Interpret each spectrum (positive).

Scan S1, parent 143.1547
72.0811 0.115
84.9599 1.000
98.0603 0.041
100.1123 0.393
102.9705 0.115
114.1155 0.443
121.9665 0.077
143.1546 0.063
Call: Likely formula C8H18N2 ([M+H]+, ion C8H19N2+). Much of the strong signal is not assigned to this ion. Observed at 2.3 min.

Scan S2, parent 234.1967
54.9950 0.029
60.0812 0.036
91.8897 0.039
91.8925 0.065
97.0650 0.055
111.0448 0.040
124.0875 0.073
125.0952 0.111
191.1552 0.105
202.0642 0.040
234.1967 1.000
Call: Likely formula C14H23N3 ([M+H]+, ion C14H24N3+). A better scan would help confirm this. Confidence 0.75. Observed at 2.3 min.
Annotated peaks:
  60.0812 C3H10N+
  124.0875 C6H10N3+
  191.1552 C12H19N2+ loss of C2H5N
  234.1967 C14H24N3+ (precursor)

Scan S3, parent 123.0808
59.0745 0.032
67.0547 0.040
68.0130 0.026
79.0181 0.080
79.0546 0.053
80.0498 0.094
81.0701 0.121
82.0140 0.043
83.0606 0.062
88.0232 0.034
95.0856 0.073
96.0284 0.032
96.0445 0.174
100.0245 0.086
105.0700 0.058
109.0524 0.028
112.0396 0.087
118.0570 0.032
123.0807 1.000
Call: Likely formula C8H10O ([M+H]+, ion C8H11O+). Observed at 2.4 min.

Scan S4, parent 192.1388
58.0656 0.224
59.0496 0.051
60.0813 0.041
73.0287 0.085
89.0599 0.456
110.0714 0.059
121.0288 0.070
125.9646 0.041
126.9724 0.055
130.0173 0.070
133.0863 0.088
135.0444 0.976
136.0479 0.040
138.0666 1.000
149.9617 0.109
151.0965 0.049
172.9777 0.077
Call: Best ion formula, uncertain: C12H18NO+. The call may need more than this one scan. Much of the strong signal is not assigned to this ion. Observed at 2.3 min.

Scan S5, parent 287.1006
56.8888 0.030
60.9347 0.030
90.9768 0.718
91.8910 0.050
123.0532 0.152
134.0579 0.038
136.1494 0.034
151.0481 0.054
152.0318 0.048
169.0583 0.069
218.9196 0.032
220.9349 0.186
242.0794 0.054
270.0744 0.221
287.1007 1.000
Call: [M+Na]+ of C13H16N2O4: Phenylacetylglutamine, NC(=O)CCC(NC(=O)Cc1ccccc1)C(=O)O. Observed at 2.1 min.

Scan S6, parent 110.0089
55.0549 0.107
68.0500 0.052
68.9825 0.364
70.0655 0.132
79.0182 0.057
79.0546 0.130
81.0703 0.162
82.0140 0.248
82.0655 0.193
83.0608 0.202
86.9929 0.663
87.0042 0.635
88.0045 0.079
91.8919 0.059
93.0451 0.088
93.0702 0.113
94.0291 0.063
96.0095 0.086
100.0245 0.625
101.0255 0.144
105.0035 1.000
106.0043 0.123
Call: Likely magnesium adduct ion: MgC3H4NO2+. Confidence 0.96. Observed at 2.4 min.

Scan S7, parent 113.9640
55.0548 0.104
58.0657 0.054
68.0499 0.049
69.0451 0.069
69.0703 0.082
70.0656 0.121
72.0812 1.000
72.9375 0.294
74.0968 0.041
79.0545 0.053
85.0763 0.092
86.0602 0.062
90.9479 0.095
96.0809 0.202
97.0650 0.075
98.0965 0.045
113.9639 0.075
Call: Likely iron adduct ion: FeC2H4NO+. A better scan would help confirm this. Confidence 0.95. Observed at 2.2 min.

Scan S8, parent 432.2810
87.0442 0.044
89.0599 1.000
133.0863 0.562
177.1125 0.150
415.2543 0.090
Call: [M+NH4]+ of C18H38O10, probably Nonaethylene glycol, OCCOCCOCCOCCOCCOCCOCCOCCOCCO. Likely class: Organooxygen compounds. Confidence 0.88. Observed at 2.5 min.
Chance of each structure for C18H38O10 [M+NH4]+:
  Nonaethylene glycol, OCCOCCOCCOCCOCCOCCOCCOCCOCCO, p=0.88
  other, p=0.12
Annotated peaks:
  87.0442 C4H7O2+
  89.0599 C4H9O2+
  133.0863 C6H13O3+
  177.1125 C8H17O4+
  415.2543 C18H39O10+ loss of NH3

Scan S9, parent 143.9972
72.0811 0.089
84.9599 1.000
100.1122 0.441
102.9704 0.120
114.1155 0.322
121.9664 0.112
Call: Unassigned. Observed at 2.3 min.

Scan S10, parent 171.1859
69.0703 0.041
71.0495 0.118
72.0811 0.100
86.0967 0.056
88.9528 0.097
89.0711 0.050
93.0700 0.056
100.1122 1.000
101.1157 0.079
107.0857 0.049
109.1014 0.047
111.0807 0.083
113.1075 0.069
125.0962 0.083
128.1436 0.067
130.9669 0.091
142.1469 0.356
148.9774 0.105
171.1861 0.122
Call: Likely formula C10H22N2 ([M+H]+, ion C10H23N2+). Confidence 0.86. Observed at 2.4 min.
Chance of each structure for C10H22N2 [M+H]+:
  N,N,N',N'-tetraethylethene-1,2-diamine, CCN(C=CN(CC)CC)CC, p=0.17
  other, p=0.83
Annotated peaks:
  69.0703 C5H9+
  72.0811 C4H10N+ loss of C6H13N
  86.0967 C5H12N+ loss of C5H11N
  93.0700 C7H9+ loss of C3H14N2
  100.1122 C6H14N+ loss of C4H9N
  113.1075 C6H13N2+ loss of C4H10
  128.1436 C8H18N+ loss of C2H5N
  171.1861 C10H23N2+ (precursor)

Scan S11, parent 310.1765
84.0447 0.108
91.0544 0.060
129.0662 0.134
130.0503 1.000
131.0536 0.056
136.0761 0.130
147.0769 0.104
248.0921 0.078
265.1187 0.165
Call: Best ion formula, uncertain: C15H24N3O4+. Likely class: Carboxylic acids and derivatives. Confidence 0.89. Observed at 2.1 min.
Annotated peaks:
  84.0447 C4H6NO+
  91.0544 C7H7+
  129.0662 C5H9N2O2+
  130.0503 C5H8NO3+
  136.0761 C8H10NO+
  147.0769 C5H11N2O3+
  265.1187 C13H17N2O4+ loss of C2H7N

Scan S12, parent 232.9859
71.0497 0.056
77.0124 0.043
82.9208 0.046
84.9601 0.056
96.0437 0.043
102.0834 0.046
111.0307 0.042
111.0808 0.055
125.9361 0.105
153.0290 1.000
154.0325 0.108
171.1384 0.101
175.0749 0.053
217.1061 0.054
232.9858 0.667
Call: Losses from the precursor: SO3 to 153.0290. Observed at 2.5 min.

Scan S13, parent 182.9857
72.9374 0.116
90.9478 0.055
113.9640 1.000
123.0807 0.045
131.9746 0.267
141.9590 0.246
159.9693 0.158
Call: Reads as inorganic or metal-containing ion. Confidence 0.80. Observed at 2.4 min.

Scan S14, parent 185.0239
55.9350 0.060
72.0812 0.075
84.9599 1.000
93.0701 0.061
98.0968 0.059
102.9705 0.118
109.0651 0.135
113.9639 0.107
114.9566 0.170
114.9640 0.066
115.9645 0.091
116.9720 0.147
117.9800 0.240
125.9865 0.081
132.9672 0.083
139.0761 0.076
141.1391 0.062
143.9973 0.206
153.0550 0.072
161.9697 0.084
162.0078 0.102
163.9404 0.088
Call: Reads as inorganic or metal-containing ion. Confidence 0.80. Observed at 2.1 min.

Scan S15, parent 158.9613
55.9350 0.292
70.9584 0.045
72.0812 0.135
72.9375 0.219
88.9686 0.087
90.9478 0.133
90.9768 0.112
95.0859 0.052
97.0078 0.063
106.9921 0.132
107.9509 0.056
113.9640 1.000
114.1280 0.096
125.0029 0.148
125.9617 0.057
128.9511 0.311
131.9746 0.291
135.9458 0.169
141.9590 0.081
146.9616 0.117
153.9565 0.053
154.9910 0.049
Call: Reads as inorganic or metal-containing ion. Confidence 0.80. Observed at 2.2 min.

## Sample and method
Sample origin: Homo sapiens
Acquired on: Q Exactive
Material: serum
Dataset: U19 T1000 Serum Untargeted Metabolomics
